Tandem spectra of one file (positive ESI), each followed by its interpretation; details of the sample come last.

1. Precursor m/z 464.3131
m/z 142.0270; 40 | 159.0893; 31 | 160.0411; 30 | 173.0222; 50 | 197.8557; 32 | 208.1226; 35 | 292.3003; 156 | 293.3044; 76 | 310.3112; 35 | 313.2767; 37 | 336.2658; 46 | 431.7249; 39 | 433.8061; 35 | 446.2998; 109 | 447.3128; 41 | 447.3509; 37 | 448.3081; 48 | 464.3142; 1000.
Composition C23H47NO6P+; not identified further. This scan alone may not settle the call. It comes off at 7.9 min.

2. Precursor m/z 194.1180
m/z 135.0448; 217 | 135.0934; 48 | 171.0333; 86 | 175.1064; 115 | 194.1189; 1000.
Best ion formula, uncertain: C11H16NO2+. It comes off at 7.9 min.

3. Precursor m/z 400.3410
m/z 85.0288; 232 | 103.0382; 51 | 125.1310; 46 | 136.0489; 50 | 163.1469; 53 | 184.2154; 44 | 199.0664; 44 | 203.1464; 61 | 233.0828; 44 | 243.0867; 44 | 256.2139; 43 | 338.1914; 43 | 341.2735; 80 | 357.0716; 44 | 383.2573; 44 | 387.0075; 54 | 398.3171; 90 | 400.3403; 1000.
Composition C23H46NO4+; not identified further. This scan alone may not settle the call. It comes off at 8.0 min.

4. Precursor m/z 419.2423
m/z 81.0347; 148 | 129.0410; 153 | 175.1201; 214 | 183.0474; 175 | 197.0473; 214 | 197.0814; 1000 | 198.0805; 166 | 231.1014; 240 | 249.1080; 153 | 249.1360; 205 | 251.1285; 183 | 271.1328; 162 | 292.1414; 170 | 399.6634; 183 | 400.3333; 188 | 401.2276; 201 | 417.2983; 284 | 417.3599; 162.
Best ion formula, uncertain: C24H35O6+. This scan alone may not settle the call. Some main peaks are unassigned, so the spectrum may be mixed. It comes off at 8.0 min.

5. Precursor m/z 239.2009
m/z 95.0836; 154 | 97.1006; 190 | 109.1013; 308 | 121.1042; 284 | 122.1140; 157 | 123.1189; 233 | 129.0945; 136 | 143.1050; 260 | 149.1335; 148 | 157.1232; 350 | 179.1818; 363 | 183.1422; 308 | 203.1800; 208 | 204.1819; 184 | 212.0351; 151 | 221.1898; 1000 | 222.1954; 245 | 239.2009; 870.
C15H27O2+; most likely C15H26O2 as [M+H]+. No structure assigned. This scan alone may not settle the call. Confidence 0.90. It comes off at 8.1 min.
Peaks: 239.2009 C15H27O2+ precursor; 221.1898 C15H25O+ (loss of H2O); 203.1800 C15H23+ (loss of 2 H2O); 179.1818 C13H23+ (loss of C2H4O2); 157.1232 C9H17O2+ (loss of C6H10); 149.1335 C11H17+ (loss of C4H10O2); 109.1013 C8H13+ (loss of C7H14O2); 97.1006 C7H13+ (loss of C8H14O2)

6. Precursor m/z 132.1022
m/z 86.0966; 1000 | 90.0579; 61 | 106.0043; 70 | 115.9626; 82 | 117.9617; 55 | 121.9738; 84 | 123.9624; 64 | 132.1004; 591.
Tentative formulas, best first: C6H14NO2+ 0.19. Neutral losses: CH2O2 to 86.0966. Small ions: 86.0966 C5H12N+. Possible markers: 86.0966 (leucine or isoleucine immonium). It comes off at 8.1 min.

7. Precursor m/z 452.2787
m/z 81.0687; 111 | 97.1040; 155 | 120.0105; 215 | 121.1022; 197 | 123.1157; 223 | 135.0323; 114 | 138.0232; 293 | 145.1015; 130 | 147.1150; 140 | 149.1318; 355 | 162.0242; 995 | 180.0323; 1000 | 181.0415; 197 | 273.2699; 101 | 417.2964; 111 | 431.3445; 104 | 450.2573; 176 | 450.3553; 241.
Best ion formula, uncertain: C25H42NO4S+. This scan alone may not settle the call. Confidence 0.59. It comes off at 8.1 min.
Structure candidates for C25H41NO4S [M+H]+, most likely first: CC(=O)NC(CS(=O)CC=C(C)CCC=C(C)CCC=C(C)CCC=C(C)C)C(=O)O, p=0.17; not listed, p=0.83
Peaks: 180.0323 C5H10NO4S+; 149.1318 C11H17+; 145.1015 C11H13+; 138.0232 C3H8NO3S+; 123.1157 C9H15+; 121.1022 C9H13+; 120.0105 C3H6NO2S+; 81.0687 C6H9+

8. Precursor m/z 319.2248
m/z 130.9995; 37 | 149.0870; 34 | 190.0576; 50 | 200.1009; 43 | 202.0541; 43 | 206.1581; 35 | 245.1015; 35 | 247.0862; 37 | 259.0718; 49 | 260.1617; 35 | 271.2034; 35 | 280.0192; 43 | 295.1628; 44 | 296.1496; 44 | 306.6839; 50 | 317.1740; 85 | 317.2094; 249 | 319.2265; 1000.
Best ion formula, uncertain: C20H31O3+. This scan alone may not settle the call. It comes off at 8.1 min.

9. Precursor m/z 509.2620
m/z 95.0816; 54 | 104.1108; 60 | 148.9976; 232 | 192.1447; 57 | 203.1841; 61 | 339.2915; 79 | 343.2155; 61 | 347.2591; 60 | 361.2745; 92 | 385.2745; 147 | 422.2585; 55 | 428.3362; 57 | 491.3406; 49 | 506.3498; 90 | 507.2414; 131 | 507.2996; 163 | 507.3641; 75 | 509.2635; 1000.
Best ion formula, uncertain: C25H43NaO7P+. Another ion of the same compound would help confirm this. It comes off at 8.2 min.

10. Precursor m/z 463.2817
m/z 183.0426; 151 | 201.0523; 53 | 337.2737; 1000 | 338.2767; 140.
Tentatively CCCCCC=CCC=CCCCCCCCC(=O)OCC(O)COP(=O)(O)OCC or a related isomer (C23H43O7P, [M+H]+). Likely class: Glycerophospholipids. Confidence 0.52. It comes off at 8.2 min.
Structure candidates for C23H43O7P [M+H]+, most likely first: CCCCCC=CCC=CCCCCCCCC(=O)OCC(O)COP(=O)(O)OCC, p=0.41; CCCCCC=CCC=CCCCCCCCC(=O)OC(CO)COP(=O)(O)OCC (in silico), p=0.05; not listed, p=0.54
Peaks: 337.2737 C21H37O3+ (loss of C2H7O4P); 201.0523 C5H14O6P+

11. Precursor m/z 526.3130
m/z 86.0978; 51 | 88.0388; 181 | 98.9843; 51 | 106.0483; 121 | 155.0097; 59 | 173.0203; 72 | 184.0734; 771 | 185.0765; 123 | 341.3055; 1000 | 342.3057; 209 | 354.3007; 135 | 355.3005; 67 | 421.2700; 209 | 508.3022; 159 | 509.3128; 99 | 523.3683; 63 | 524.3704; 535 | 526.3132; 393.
A weak lead: LPS 18:0, C24H48NO9P, [M+H]+. Confidence 0.55. It comes off at 8.2 min.
Peaks: 526.3132 C24H49NO9P+ precursor; 508.3022 C24H47NO8P+ (loss of H2O); 421.2700 C21H42O6P+ (loss of C3H7NO3); 354.3007 C21H40NO3+ (loss of C3H9O6P); 341.3055 C21H41O3+ (loss of C3H8NO6P); 184.0734 C5H15NO4P+; 173.0203 C3H10O6P+; 155.0097 C3H8O5P+; 98.9843 H4O4P+; 88.0388 C3H6NO2+; 86.0978 C5H12N+

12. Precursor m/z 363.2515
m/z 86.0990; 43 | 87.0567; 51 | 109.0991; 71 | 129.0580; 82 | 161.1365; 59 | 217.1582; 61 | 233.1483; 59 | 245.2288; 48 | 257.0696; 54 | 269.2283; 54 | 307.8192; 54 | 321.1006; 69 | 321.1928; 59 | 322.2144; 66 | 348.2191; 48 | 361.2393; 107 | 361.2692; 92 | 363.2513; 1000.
Best ion formula, uncertain: C22H35O4+. This scan alone may not settle the call. It comes off at 8.3 min.

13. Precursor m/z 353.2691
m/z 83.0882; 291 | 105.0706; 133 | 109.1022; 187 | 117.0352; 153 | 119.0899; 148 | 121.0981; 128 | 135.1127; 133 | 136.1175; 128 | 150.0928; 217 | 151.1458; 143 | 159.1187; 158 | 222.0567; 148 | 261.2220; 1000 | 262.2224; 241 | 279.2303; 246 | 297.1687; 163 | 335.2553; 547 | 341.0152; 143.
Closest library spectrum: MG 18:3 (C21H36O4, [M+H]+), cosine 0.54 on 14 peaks; too weak to name it. Small ions: 109.1022 C8H13+, 105.0706 C8H9+. It comes off at 8.4 min.

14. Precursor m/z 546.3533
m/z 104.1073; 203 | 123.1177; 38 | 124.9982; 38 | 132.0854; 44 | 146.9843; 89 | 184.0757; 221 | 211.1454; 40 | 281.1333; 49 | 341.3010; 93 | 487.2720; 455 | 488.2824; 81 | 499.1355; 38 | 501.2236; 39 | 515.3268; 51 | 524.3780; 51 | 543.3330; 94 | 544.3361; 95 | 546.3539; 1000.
Composition C26H54NNaO7P+; not identified further. It comes off at 8.4 min.

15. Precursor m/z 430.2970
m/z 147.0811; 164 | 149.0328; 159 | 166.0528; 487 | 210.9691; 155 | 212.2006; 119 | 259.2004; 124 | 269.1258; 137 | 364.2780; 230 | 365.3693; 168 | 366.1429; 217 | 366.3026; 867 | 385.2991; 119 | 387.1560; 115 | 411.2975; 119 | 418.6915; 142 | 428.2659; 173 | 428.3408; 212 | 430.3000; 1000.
Composition C23H44NO4S+; not identified further. This scan alone may not settle the call. It comes off at 8.4 min.

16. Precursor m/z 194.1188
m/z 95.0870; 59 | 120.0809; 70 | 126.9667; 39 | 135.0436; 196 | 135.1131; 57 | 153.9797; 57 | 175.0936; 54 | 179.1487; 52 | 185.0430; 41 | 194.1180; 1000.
Best ion formula, uncertain: C11H16NO2+. Confidence 0.51. It comes off at 8.5 min.
Structure candidates for C11H15NO2 [M+H]+, most likely first: 1,3-Benzodioxolylbutanamine, CCC(N)Cc1ccc2c(c1)OCO2, p=0.11; not listed, p=0.89
Peaks: 194.1180 C11H16NO2+ precursor; 135.0436 C8H7O2+ (loss of C3H9N); 120.0809 C8H10N+ (loss of C3H6O2); 95.0870 C7H11+ (loss of C4H5NO2)

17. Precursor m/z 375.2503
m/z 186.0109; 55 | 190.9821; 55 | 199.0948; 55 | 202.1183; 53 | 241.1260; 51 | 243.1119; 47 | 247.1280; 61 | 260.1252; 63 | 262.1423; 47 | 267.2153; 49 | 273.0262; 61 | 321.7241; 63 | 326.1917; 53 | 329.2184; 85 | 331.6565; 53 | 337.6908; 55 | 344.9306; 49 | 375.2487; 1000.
Best ion formula, uncertain: C21H36NaO4+. Another ion of the same compound would help confirm this. It comes off at 8.5 min.

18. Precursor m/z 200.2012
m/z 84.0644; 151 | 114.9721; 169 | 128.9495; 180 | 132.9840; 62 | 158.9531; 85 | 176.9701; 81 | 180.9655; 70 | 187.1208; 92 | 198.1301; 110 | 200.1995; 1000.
Best ion formula, uncertain: C12H26NO+. It comes off at 8.5 min.

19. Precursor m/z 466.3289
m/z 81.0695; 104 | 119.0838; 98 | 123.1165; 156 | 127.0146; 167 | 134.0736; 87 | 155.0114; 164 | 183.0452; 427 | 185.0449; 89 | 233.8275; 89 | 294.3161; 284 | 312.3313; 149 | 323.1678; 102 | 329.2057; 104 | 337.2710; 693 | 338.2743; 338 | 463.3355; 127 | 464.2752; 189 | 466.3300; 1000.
A weak lead: LPE O-18:1, C23H48NO6P, [M+H]+. This scan alone may not settle the call. Confidence 0.54. It comes off at 8.6 min.
Peaks: 466.3300 C23H49NO6P+ precursor; 337.2710 C21H37O3+ (loss of C2H12NO3P); 294.3161 C20H40N+ (loss of C3H9O6P); 127.0146 C2H8O4P+; 123.1165 C9H15+; 81.0695 C6H9+

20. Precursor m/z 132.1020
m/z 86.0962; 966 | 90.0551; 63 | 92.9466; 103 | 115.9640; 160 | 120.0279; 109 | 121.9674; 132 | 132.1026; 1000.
Tentatively Leucine, CC(C)CC(N)C(=O)O or a related isomer (C6H13NO2, [M+H]+). Confidence 0.50. It comes off at 8.6 min.
Structure candidates for C6H13NO2 [M+H]+, most likely first: Leucine, CC(C)CC(N)C(=O)O, p=0.50; Isoleucine, CCC(C)C(N)C(=O)O, p=0.07; not listed, p=0.43
Peaks: 132.1026 C6H14NO2+ precursor; 90.0551 C3H8NO2+ (loss of C3H6); 86.0962 C5H12N+ (loss of CH2O2)

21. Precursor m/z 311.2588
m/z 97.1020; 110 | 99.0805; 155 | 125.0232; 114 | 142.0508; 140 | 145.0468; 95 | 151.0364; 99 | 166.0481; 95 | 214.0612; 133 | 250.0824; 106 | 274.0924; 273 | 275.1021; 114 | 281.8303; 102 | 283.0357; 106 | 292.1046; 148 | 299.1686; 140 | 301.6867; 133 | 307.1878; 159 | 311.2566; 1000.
Best ion formula, uncertain: C19H35O3+. This scan alone may not settle the call. It comes off at 8.6 min.

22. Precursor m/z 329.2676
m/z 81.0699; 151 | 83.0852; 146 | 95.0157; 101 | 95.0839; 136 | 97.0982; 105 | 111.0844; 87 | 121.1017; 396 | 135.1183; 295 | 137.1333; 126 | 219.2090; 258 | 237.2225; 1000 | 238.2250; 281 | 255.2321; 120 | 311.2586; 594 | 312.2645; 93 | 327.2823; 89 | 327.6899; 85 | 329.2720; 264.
Likely the lipid MG 16:1 (C19H36O4, [M+H]+). Confidence 0.75. It comes off at 8.6 min.
Peaks: 329.2720 C19H37O4+ precursor; 311.2586 C19H35O3+ (loss of H2O); 255.2321 C16H31O2+ (loss of C3H6O2); 237.2225 C16H29O+ (loss of C3H8O3); 219.2090 C16H27+ (loss of C3H10O4); 137.1333 C10H17+ (loss of C9H20O4); 135.1183 C10H15+ (loss of C9H22O4); 121.1017 C9H13+; 83.0852 C6H11+; 81.0699 C6H9+

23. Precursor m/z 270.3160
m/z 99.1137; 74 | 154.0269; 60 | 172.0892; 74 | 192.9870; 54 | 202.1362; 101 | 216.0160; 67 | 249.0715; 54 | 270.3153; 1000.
Best ion formula, uncertain: C18H40N+. It comes off at 8.7 min.

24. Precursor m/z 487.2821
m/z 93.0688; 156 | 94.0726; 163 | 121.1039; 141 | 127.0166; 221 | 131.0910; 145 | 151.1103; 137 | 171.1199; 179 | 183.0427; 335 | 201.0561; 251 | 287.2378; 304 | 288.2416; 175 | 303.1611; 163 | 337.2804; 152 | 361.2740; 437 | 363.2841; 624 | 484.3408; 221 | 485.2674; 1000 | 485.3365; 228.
Best ion formula, uncertain: C25H44O7P+. This scan alone may not settle the call. It comes off at 8.7 min.

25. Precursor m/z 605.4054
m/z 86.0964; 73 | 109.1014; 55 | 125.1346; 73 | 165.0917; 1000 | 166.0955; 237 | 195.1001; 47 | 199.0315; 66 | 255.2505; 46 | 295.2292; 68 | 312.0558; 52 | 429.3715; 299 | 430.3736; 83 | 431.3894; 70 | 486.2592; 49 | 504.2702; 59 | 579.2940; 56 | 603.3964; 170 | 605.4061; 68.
Best ion formula, uncertain: C35H57O8+. Confidence 0.58. It comes off at 8.8 min.
Peaks: 605.4061 C35H57O8+ precursor; 431.3894 C29H51O2+ (loss of C6H6O6); 429.3715 C29H49O2+ (loss of C6H8O6); 295.2292 C18H31O3+; 195.1001 C11H15O3+; 165.0917 C10H13O2+; 109.1014 C8H13+

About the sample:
Species: Mus musculus
MS platform: maXis
Sample: material: feces; treatment: high-fat diet; strain: C57Bl/6; method: reverse phase C18, ESI positive, maXis Impact HD; antibiotics: ampicillin, vancomycin, neomycin, metronidazole; time: 11 months; extract: ethanol-water (9:1); health: NASH, obesity, HCC, ABX
Project: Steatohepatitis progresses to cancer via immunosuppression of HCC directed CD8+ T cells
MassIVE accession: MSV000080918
